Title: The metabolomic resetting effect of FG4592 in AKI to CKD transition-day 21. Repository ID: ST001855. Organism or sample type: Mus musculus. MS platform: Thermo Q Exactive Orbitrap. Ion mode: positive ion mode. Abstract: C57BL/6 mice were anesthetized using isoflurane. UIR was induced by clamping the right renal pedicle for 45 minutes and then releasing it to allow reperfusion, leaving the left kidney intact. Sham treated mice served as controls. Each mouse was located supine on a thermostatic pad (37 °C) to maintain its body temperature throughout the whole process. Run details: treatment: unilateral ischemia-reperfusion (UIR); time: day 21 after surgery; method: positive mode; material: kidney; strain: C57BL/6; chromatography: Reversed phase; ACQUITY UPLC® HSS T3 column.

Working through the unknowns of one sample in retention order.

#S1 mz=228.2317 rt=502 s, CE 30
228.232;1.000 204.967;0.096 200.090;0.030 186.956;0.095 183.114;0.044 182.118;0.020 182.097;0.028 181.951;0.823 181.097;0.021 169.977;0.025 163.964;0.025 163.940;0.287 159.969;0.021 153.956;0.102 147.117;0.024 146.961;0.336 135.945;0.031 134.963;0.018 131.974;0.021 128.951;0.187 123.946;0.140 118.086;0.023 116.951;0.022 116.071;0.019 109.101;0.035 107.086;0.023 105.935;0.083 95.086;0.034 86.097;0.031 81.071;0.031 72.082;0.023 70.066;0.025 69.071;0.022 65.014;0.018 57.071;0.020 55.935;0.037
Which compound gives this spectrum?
Likely inorganic or metal-containing ion. Confidence 0.80. The spectrum may be mixed.

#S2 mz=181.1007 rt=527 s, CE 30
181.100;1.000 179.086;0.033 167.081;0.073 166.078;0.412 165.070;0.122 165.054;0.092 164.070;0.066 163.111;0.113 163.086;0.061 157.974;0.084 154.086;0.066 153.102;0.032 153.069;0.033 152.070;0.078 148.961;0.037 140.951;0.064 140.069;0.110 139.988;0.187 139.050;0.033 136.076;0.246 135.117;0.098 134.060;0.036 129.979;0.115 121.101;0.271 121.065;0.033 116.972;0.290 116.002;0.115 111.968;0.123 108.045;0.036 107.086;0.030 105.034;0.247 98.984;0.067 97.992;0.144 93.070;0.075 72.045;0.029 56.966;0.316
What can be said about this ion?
Best ion formula, uncertain: C14H13+. Another ion of the same compound would help confirm this. The spectrum may be mixed.

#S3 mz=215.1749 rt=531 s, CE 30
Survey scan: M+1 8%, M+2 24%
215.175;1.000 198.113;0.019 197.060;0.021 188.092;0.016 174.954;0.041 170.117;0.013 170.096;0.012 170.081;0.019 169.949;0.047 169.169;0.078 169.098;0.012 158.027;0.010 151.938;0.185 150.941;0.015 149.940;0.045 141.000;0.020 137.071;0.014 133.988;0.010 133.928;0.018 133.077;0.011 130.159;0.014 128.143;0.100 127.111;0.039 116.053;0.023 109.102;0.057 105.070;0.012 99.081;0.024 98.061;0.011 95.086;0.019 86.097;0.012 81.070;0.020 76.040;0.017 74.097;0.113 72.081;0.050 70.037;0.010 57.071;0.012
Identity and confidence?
Best ion formula, uncertain: C11H23N2O2+. The call may need more than this one scan. Confidence 0.83.
Fragment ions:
  57.071 C4H9+ (C7H14N2O2 lost)
  72.081 C4H10N+ (C7H13NO2 lost)
  74.097 C4H12N+ (C7H11NO2 lost)
  76.040 C2H6NO2+ (C9H17N lost)
  81.070 C6H9+ (C5H14N2O2 lost)
  86.097 C5H12N+ (C6H11NO2 lost)
  95.086 C7H11+ (C4H12N2O2 lost)
  98.061 C5H8NO+ (C6H15NO lost)
  99.081 C6H11O+ (C5H12N2O lost)
  105.070 C8H9+ (C3H14N2O2 lost)
  109.102 C8H13+ (C3H10N2O2 lost)
  127.111 C8H15O+ (C3H8N2O lost)
  128.143 C8H18N+ (C3H5NO2 lost)
  130.159 C8H20N+ (C3H3NO2 lost)
  169.169 C10H21N2+ (CH2O2 lost)
  170.117 C9H16NO2+ (C2H7N lost)
  215.175 C11H23N2O2+ (precursor)
Candidates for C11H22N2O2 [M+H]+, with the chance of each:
  CCCCN(CCCC)N=C(C)C(=O)O (in silico), p=0.13
  2-[(dibutylamino)methylideneamino]acetic acid, CCCCN(C=NCC(=O)O)CCCC, p=0.03
  2-(octylhydrazinylidene)propanoic acid, CCCCCCCCNN=C(C)C(=O)O, p=0.03
  2-(2-ethylhexylhydrazinylidene)propanoic acid, CCCCC(CC)CNN=C(C)C(=O)O, p=0.03
  none of these, p=0.78
